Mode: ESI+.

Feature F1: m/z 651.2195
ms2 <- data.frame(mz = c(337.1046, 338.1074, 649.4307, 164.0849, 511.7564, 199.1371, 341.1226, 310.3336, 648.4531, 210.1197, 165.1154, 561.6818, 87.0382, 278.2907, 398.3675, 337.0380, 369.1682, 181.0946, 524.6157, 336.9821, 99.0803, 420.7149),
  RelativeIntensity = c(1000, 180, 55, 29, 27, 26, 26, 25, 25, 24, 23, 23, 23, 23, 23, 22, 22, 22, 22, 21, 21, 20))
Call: Ion formula probably C36H36NaO10+. This scan alone may not settle the call. Observed at 7.8 min.
Peaks:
  337.1046 C18H18NaO5+

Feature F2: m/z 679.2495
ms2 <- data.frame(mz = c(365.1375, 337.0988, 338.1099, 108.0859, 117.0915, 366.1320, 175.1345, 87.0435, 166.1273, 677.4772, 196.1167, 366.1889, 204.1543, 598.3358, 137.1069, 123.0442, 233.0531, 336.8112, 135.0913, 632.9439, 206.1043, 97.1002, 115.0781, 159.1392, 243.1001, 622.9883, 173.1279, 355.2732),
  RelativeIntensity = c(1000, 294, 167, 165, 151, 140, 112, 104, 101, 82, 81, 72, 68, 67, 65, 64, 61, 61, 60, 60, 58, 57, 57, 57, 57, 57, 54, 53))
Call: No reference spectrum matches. Formula candidates: C35H39N2O12+, score 0.20. By mass alone: 137.1069 C8H13N2+, 135.0913 C8H11N2+, 123.0442 C7H7O2+, 117.0915 C6H13O2+, 87.0435 C4H7O2+. Observed at 7.9 min.

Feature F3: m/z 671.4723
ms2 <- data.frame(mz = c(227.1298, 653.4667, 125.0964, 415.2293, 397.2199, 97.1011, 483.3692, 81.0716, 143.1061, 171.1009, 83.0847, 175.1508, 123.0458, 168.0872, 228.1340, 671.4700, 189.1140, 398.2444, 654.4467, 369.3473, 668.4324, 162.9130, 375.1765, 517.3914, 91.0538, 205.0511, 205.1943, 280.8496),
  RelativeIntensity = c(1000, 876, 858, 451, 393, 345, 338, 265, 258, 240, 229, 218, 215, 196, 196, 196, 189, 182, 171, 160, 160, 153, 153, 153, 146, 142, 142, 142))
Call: Ion formula C37H67O10+; adduct and structure open. This scan alone may not settle the call. Observed at 7.9 min.

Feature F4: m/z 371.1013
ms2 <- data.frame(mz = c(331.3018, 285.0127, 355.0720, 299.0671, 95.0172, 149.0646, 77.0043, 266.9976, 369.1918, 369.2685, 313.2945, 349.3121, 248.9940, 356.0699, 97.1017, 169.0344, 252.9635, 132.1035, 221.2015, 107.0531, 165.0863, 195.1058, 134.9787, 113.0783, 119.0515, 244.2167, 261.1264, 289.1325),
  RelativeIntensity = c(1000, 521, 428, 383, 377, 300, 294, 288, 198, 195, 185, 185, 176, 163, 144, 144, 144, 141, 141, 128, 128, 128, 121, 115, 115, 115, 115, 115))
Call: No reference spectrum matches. No formula scored well. By mass alone: 97.1017 C7H13+. Observed at 7.9 min.

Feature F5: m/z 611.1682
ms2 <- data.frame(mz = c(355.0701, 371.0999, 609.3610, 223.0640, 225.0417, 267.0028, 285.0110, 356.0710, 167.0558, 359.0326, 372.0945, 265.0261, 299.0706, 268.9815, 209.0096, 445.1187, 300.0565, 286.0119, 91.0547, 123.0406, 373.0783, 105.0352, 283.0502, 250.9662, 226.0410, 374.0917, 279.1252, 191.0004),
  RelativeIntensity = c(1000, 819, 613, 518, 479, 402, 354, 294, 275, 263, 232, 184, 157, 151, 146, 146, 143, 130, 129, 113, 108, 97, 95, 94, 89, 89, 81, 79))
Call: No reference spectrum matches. No formula scored well. By mass alone: 91.0547 C7H7+. Observed at 7.9 min.

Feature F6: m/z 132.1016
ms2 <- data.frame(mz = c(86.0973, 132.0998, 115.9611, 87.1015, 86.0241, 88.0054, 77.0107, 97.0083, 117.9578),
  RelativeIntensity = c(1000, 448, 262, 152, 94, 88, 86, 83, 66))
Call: Tentatively Leucine, CC(C)CC(N)C(=O)O or a related isomer (C6H13NO2, [M+H]+). Class: Carboxylic acids and derivatives. This scan alone may not settle the call. Observed at 8.0 min.
Peaks:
  86.0973 C5H12N+ (loss of CH2O2)
Chance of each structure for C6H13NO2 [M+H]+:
  Leucine, CC(C)CC(N)C(=O)O (0.59)
  Isoleucine, CCC(C)C(N)C(=O)O (0.05)
  something else (0.36)

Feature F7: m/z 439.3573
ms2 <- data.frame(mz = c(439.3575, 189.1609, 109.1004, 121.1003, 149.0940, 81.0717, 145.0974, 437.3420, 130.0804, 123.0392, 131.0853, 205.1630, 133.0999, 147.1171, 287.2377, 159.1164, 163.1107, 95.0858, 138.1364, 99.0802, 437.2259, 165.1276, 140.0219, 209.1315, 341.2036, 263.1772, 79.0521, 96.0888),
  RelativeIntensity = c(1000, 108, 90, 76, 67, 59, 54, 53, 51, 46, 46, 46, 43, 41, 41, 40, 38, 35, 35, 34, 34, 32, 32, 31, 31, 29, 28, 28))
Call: Ion formula C30H47O2+; adduct and structure open. Observed at 8.0 min.

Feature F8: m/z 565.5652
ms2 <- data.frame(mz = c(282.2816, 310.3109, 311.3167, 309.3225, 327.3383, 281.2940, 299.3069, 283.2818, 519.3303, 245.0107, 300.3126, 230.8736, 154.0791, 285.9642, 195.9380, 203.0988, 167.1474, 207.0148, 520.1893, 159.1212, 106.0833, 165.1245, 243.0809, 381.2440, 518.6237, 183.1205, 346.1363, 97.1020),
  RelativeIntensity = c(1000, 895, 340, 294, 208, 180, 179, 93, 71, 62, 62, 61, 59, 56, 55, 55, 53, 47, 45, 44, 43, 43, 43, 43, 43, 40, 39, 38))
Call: Ion formula C36H73N2O2+; adduct and structure open. This scan alone may not settle the call. Observed at 8.1 min.

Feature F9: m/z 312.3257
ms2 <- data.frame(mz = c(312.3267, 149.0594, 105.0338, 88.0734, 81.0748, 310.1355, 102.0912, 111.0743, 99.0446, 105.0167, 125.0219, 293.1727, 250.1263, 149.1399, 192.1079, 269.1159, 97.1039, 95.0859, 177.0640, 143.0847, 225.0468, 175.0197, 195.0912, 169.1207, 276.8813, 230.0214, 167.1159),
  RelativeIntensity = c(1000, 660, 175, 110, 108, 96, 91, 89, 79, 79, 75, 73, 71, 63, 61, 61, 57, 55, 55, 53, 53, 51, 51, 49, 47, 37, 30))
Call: Ion formula C20H42NO+; adduct and structure open. This scan alone may not settle the call. Observed at 8.1 min.

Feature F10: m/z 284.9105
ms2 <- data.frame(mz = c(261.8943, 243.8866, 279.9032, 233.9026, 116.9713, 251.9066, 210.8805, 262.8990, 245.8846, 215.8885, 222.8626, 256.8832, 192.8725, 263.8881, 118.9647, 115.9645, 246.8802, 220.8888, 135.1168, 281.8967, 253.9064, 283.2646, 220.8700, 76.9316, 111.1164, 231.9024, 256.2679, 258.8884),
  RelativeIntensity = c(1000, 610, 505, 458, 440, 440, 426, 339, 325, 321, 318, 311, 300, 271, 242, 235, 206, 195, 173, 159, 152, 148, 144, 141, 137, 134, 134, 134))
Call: Likely inorganic or metal-containing ion. Observed at 8.1 min.

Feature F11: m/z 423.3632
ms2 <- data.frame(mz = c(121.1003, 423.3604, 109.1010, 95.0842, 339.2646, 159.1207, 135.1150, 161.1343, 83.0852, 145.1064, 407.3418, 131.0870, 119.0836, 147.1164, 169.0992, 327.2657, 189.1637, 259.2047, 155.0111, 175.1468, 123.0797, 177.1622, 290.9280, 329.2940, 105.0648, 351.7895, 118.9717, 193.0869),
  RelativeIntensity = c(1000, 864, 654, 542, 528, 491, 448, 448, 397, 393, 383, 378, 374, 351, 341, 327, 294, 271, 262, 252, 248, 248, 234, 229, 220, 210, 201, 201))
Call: Ion formula C30H47O+; adduct and structure open. This scan alone may not settle the call. Much of the strong signal is not assigned to this ion. Observed at 8.1 min.

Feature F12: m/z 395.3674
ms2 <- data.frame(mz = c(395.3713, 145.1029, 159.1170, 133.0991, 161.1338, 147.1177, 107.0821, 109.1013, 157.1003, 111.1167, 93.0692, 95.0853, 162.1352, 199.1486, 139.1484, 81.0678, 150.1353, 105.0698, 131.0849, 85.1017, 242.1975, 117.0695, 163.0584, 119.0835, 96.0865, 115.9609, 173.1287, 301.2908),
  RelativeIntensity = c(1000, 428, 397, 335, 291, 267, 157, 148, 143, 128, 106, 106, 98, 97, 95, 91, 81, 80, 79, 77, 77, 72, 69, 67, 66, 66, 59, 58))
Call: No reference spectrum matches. No formula scored well. By mass alone: 159.1170 C12H15+, 157.1003 C12H13+, 139.1484 C10H19+, 131.0849 C10H11+, 117.0695 C9H9+, 111.1167 C8H15+, 109.1013 C8H13+, 105.0698 C8H9+, 95.0853 C7H11+, 93.0692 C7H9+, 85.1017 C6H13+. Observed at 8.1 min.

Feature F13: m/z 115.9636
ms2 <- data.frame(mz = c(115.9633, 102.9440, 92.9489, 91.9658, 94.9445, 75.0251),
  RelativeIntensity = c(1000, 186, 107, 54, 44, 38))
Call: Likely inorganic or metal-containing ion. Observed at 8.3 min.

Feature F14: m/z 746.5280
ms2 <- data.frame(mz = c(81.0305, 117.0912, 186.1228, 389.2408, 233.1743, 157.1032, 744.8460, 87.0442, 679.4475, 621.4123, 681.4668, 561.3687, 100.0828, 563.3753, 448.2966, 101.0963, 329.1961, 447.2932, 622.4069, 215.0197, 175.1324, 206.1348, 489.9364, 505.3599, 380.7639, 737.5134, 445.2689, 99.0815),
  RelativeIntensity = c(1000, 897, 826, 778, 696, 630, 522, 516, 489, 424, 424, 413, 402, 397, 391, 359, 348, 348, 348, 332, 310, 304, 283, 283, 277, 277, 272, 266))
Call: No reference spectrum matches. No formula scored well. By mass alone: 117.0912 C6H13O2+, 101.0963 C6H13O+, 87.0442 C4H7O2+. Observed at 8.3 min.

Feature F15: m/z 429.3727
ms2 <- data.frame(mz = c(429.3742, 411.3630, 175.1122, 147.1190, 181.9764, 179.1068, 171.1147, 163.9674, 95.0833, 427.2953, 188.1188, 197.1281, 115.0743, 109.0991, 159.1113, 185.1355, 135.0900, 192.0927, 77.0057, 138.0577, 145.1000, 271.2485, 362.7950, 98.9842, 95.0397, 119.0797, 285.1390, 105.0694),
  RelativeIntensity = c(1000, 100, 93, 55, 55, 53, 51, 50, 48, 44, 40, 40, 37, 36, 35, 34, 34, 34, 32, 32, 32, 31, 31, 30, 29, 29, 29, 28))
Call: Ion formula C29H49O2+; adduct and structure open. Observed at 8.3 min.

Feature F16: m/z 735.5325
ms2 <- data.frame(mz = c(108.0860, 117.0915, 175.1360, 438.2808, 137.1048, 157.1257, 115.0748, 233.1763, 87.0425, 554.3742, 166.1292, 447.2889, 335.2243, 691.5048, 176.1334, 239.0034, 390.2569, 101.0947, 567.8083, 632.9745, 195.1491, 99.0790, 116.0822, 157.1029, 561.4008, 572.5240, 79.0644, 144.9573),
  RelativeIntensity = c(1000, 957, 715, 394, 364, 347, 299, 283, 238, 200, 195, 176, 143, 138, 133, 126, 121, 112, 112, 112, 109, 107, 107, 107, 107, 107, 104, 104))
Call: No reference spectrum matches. No formula scored well. By mass alone: 117.0915 C6H13O2+. Observed at 8.3 min.

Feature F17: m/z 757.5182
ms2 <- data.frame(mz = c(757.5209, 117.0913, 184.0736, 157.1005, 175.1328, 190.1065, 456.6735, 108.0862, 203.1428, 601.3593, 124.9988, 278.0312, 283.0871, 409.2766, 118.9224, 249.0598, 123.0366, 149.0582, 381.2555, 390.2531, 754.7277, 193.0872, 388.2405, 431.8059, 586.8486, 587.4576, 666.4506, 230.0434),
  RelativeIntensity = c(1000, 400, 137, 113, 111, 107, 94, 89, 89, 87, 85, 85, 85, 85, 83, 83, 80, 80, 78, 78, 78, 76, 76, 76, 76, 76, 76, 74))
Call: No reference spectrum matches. No formula scored well. By mass alone: 157.1005 C12H13+, 117.0913 C6H13O2+. Observed at 8.4 min.

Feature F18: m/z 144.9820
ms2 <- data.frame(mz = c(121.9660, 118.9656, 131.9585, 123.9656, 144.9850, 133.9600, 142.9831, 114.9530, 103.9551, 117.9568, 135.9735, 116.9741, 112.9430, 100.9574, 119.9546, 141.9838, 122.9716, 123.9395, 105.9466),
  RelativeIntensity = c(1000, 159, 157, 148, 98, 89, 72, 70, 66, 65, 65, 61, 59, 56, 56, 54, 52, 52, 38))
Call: Likely inorganic or metal-containing ion. Observed at 8.4 min.

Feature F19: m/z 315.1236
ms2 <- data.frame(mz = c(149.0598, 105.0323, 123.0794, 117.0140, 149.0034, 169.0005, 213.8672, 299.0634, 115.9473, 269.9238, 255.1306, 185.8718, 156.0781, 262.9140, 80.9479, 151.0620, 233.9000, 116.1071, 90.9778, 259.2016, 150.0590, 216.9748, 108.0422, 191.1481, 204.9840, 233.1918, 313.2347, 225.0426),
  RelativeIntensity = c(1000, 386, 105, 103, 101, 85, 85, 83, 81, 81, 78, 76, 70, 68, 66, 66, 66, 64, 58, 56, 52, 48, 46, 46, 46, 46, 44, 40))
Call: Ion formula probably C18H19O5+. Observed at 8.4 min.
Peaks:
  149.0598 C9H9O2+ (loss of C9H10O3)
  123.0794 C8H11O+ (loss of C10H8O4)
  105.0323 C7H5O+
Chance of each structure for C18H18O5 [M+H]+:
  Diethylene glycol dibenzoate, O=C(OCCOCCOC(=O)c1ccccc1)c1ccccc1 (0.42)
  something else (0.58)

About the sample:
Sample origin: Homo sapiens
Instrument: maXis
Study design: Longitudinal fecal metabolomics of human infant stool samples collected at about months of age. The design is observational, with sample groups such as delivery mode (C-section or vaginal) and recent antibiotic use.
Run details: material: stool; extract: 90% EtOH; clinical group: vaginal birth; treatment: antibiotic use within <1 month
Project: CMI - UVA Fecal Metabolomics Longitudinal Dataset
